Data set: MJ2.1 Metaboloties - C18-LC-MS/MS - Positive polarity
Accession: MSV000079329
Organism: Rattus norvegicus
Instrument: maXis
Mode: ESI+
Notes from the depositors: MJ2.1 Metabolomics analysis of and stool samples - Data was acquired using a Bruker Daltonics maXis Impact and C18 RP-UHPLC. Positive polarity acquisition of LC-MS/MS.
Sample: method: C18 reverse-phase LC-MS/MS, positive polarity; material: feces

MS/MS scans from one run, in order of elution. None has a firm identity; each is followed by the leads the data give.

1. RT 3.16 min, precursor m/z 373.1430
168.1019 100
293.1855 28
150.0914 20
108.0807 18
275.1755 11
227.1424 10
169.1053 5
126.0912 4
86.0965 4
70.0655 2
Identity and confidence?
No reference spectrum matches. Formula: undetermined. Losses from the precursor: SO3 to 293.1855. Small ions: 150.0914 C9H12NO+, 108.0807 C7H10N+.

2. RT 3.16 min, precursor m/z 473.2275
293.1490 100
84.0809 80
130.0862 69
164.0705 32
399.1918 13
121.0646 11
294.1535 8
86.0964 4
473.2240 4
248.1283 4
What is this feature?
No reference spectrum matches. Tentative formulas, best first: C25H33N2O7+ (score 0.75, explains 90%). Assuming C25H33N2O7+: main product ions: 399.1918 C22H27N2O5+, 293.1490 C15H21N2O4+, 164.0705 C9H10NO2+, 130.0862 C6H12NO2+, 121.0646 C8H9O+, 84.0809 C5H10N+.

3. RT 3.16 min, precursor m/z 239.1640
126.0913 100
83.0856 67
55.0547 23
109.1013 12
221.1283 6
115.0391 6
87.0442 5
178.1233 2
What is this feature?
Best ion formula, uncertain: C14H23O3+. Estimated probability 0.83.
Peak assignments: m/z 115.0391 C5H7O3+ | m/z 109.1013 C8H13+ | m/z 87.0442 C4H7O2+ | m/z 83.0856 C6H11+ | m/z 55.0547 C4H7+
Ranked candidates for C14H22O3 [M+H]+: cyclohexanecarbonyl cyclohexanecarboxylate, O=C(OC(=O)C1CCCCC1)C1CCCCC1: 0.11 | not listed: 0.89

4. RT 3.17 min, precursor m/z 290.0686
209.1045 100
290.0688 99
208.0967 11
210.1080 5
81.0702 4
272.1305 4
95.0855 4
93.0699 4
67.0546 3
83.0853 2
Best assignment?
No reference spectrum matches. Tentative formulas, best first: C11H16NO6S+ (score 0.72, explains 80%). If right, neutral C11H15NO6S, [M+H]+.

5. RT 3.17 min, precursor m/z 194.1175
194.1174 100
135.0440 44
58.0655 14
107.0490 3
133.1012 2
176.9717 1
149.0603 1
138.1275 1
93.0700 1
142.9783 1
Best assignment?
[M]+ of C11H16NO2; best candidate, uncertain: (4-carboxyphenyl)methyl-trimethylazanium, C[N+](C)(C)Cc1ccc(C(=O)O)cc1. Estimated probability 0.56.
Peak assignments: m/z 194.1174 C11H16NO2+ precursor | m/z 135.0440 C8H7O2+ (C3H9N lost) | m/z 107.0490 C7H7O+ (C4H9NO lost) | m/z 58.0655 C3H8N+
Ranked candidates for C11H16NO2 [M]+: (4-carboxyphenyl)methyl-trimethylazanium, C[N+](C)(C)Cc1ccc(C(=O)O)cc1: 0.56 | (3-carboxyphenyl)methyl-trimethylazanium, C[N+](C)(C)Cc1cccc(C(=O)O)c1: 0.06 | not listed: 0.38

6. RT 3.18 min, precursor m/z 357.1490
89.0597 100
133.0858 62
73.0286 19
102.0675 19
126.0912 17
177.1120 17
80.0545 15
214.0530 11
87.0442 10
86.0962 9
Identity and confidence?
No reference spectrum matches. Formula: undetermined. Small ions: 133.0858 C6H13O3+, 126.0912 C7H12NO+, 89.0597 C4H9O2+, 87.0442 C4H7O2+, 86.0962 C5H12N+, 73.0286 C3H5O2+. Commonly read as 133.0858 (polyethylene glycol unit), 89.0597 (polyethylene glycol unit), though other structures fit.

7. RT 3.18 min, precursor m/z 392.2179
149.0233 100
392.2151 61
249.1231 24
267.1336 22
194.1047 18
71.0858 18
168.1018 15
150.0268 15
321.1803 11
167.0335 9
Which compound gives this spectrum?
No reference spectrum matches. Tentative formulas, best first: C20H30N3O5+ (score 0.46, explains 95%). Small ions: 71.0858 C5H11+.

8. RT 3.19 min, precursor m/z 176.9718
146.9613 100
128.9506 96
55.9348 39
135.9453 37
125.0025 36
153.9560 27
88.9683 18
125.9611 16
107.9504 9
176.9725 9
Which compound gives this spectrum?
Likely inorganic or metal-containing ion. Estimated probability 0.80.

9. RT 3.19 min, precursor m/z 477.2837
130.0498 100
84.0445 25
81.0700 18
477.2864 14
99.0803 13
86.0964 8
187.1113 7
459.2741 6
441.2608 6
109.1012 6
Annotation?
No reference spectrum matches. Formula: undetermined. Small ions: 130.0498 C5H8NO3+, 109.1012 C8H13+, 99.0803 C6H11O+, 86.0964 C5H12N+, 84.0445 C4H6NO+, 81.0700 C6H9+. Commonly read as 84.0445 (glutamate or glutamine fragment), though other structures fit.

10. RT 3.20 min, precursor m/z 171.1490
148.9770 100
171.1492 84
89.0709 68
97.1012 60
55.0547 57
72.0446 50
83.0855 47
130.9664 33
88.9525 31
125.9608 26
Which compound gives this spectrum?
C9H19N2O+; most likely C9H18N2O as [M+H]+. No structure assigned. Estimated probability 0.88.
Peak assignments: m/z 171.1492 C9H19N2O+ precursor | m/z 97.1012 C7H13+ (C2H6N2O lost) | m/z 89.0709 C3H9N2O+ (C6H10 lost) | m/z 83.0855 C6H11+ (C3H8N2O lost) | m/z 72.0446 C3H6NO+ (C6H13N lost) | m/z 55.0547 C4H7+
Ranked candidates for C9H18N2O [M+H]+: 3-Cyclohexyl-1,1-dimethylurea, CN(C)C(=O)NC1CCCCC1: 0.21 | not listed: 0.79

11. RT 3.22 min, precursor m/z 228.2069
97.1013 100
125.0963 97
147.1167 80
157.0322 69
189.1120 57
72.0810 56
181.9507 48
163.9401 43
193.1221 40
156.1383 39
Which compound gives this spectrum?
Best ion formula, uncertain: C12H26N3O+. This spectrum alone may not be enough to confirm it.

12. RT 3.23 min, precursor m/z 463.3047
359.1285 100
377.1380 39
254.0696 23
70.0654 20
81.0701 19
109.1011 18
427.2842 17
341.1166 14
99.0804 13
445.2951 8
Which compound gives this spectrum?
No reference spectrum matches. Formula: undetermined. Losses from the precursor: 2 H2O to 427.2842. Small ions: 109.1011 C8H13+, 99.0804 C6H11O+, 81.0701 C6H9+, 70.0654 C4H8N+. Commonly read as 70.0654 (proline immonium), though other structures fit.

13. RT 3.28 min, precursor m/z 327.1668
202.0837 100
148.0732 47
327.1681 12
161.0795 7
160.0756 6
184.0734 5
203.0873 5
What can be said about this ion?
Best ion formula, uncertain: C17H24N2NaO3+. Estimated probability 0.69.
Peak assignments: m/z 327.1681 C17H24N2NaO3+ precursor | m/z 202.0837 C10H13NNaO2+ | m/z 184.0734 C10H11NNaO+ | m/z 160.0756 C10H10NO+ | m/z 148.0732 C7H11NNaO+

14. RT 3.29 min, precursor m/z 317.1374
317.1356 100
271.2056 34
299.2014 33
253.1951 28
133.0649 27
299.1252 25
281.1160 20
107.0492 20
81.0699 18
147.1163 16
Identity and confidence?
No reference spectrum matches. Formula: undetermined. Losses from the precursor: 2 H2O to 281.1160. Small ions: 147.1163 C11H15+, 107.0492 C7H7O+, 81.0699 C6H9+.

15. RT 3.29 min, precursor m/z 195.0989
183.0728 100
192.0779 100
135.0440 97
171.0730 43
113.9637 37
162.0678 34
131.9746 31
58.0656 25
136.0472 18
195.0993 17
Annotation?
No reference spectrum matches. Formula: undetermined. Small ions: 58.0656 C3H8N+.
